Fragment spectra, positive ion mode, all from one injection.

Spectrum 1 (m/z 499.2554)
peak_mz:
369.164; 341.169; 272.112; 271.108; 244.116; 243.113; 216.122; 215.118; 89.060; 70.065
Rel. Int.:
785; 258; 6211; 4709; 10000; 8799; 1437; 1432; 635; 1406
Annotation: Low-mass fragments fit 89.060 C4H9O2+, 70.065 C4H8N+. Candidate ion formulas, none certain: C26H35N4O6+ (91% of fragment height). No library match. RT = 440 s

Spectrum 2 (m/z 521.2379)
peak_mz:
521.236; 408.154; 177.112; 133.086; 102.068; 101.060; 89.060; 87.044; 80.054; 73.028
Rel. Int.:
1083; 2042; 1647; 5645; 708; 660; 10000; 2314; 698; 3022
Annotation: Low-mass fragments fit 133.086 C6H13O3+, 101.060 C5H9O2+, 89.060 C4H9O2+, 87.044 C4H7O2+, 73.028 C3H5O2+. Possible markers: 133.086 (polyethylene glycol unit), 89.060 (polyethylene glycol unit). No confident formula. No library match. RT = 441 s

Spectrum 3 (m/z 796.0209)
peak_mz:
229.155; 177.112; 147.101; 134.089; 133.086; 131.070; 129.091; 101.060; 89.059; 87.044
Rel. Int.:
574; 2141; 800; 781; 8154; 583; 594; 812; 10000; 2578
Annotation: Low-mass fragments fit 147.101 C7H15O3+, 133.086 C6H13O3+, 131.070 C6H11O3+, 89.059 C4H9O2+, 87.044 C4H7O2+. Possible markers: 133.086 (polyethylene glycol unit), 89.059 (polyethylene glycol unit). No confident formula. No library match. RT = 441 s

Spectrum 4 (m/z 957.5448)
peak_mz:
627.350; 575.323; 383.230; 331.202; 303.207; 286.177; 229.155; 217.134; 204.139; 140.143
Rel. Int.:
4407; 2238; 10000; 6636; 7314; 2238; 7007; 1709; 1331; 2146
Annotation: Likely formula C51H72N8O10 ([M+H]+, ion C51H73N8O10+). RT = 442 s.
Annotated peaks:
  140.143 C9H18N+
  204.139 C13H18NO+
  217.134 C13H17N2O+
  229.155 C11H21N2O3+
  303.207 C18H27N2O2+
  331.202 C19H27N2O3+

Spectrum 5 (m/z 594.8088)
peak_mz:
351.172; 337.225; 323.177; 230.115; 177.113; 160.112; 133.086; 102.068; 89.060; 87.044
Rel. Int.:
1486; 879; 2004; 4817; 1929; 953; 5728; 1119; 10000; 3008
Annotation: Low-mass fragments fit 160.112 C11H14N+, 133.086 C6H13O3+, 89.060 C4H9O2+, 87.044 C4H7O2+. Possible markers: 133.086 (polyethylene glycol unit), 89.060 (polyethylene glycol unit). No confident formula. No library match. RT = 445 s

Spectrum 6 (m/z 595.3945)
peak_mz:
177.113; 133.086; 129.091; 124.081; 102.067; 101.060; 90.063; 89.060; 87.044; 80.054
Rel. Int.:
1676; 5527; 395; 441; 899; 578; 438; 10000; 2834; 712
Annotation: Low-mass fragments fit 133.086 C6H13O3+, 101.060 C5H9O2+, 89.060 C4H9O2+, 87.044 C4H7O2+. Possible markers: 133.086 (polyethylene glycol unit), 89.060 (polyethylene glycol unit). Candidate ion formulas, none certain: C30H56N2NaO8+ (82% of fragment height); C32H55N2O8+ (82% of fragment height). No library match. RT = 447 s

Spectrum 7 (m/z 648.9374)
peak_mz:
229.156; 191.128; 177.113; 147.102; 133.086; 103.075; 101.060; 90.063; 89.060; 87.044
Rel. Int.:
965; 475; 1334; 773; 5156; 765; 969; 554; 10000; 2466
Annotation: Low-mass fragments fit 147.102 C7H15O3+, 133.086 C6H13O3+, 103.075 C5H11O2+, 101.060 C5H9O2+, 89.060 C4H9O2+, 87.044 C4H7O2+. Possible markers: 133.086 (polyethylene glycol unit), 89.060 (polyethylene glycol unit). No confident formula. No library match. RT = 448 s

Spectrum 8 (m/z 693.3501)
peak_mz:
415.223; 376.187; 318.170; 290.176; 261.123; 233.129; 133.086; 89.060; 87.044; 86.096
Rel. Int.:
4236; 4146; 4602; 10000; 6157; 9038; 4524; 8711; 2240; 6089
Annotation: Low-mass fragments fit 89.060 C4H9O2+, 87.044 C4H7O2+, 86.096 C5H12N+. Possible markers: 89.060 (polyethylene glycol unit), 86.096 (leucine or isoleucine immonium). No confident formula. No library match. RT = 449 s

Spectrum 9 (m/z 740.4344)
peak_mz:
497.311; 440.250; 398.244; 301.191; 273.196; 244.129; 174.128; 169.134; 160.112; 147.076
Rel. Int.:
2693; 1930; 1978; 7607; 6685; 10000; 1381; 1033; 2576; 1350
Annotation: Low-mass fragments fit 174.128 C12H16N+, 169.134 C9H17N2O+, 160.112 C11H14N+, 147.076 C5H11N2O3+. No confident formula. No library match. RT = 455 s

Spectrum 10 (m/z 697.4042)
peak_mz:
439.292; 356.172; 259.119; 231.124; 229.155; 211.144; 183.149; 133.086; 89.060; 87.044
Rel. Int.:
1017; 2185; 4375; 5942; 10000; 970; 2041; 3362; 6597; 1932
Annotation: Best ion formula, uncertain: C35H53N8O7+. RT = 461 s.
Annotated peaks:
  87.044 C4H7O2+
  183.149 C10H19N2O+
  211.144 C11H19N2O2+
  229.155 C11H21N2O3+
  231.124 C12H15N4O+
  259.119 C13H15N4O2+

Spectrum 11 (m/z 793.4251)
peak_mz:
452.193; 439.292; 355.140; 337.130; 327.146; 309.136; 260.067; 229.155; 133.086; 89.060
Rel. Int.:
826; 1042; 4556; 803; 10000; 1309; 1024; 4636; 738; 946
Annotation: Low-mass fragments fit 133.086 C6H13O3+, 89.060 C4H9O2+. No confident formula. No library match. RT = 462 s

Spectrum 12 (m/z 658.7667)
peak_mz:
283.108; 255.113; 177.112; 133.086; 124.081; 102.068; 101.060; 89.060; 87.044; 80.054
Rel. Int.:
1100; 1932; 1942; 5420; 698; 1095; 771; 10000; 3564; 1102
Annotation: Low-mass fragments fit 133.086 C6H13O3+, 101.060 C5H9O2+, 89.060 C4H9O2+, 87.044 C4H7O2+. Possible markers: 133.086 (polyethylene glycol unit), 89.060 (polyethylene glycol unit). No confident formula. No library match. RT = 463 s

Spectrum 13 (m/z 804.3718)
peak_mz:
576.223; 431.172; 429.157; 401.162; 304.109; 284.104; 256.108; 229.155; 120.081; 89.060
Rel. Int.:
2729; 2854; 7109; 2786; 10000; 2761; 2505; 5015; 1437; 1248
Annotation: Low-mass fragments fit 120.081 C8H10N+, 89.060 C4H9O2+. No confident formula. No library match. RT = 468 s

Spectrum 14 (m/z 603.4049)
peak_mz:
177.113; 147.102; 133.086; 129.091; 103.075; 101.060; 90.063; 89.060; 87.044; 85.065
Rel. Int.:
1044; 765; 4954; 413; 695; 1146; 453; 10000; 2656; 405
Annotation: Low-mass fragments fit 147.102 C7H15O3+, 133.086 C6H13O3+, 103.075 C5H11O2+, 101.060 C5H9O2+, 89.060 C4H9O2+, 87.044 C4H7O2+. Possible markers: 133.086 (polyethylene glycol unit), 89.060 (polyethylene glycol unit). No confident formula. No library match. RT = 472 s

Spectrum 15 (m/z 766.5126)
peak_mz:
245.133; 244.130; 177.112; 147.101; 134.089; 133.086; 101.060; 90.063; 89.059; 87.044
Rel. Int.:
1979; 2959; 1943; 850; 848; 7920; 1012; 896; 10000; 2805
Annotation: Low-mass fragments fit 89.059 C4H9O2+, 87.044 C4H7O2+. Possible markers: 89.059 (polyethylene glycol unit). No confident formula. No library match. RT = 473 s

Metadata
Organism: Escherichia coli
Acquired on: Orbitrap ID-X
Medium: LB
Extract: XAD resin
Method: Orbitrap ID-X LC-MS/MS
Dataset: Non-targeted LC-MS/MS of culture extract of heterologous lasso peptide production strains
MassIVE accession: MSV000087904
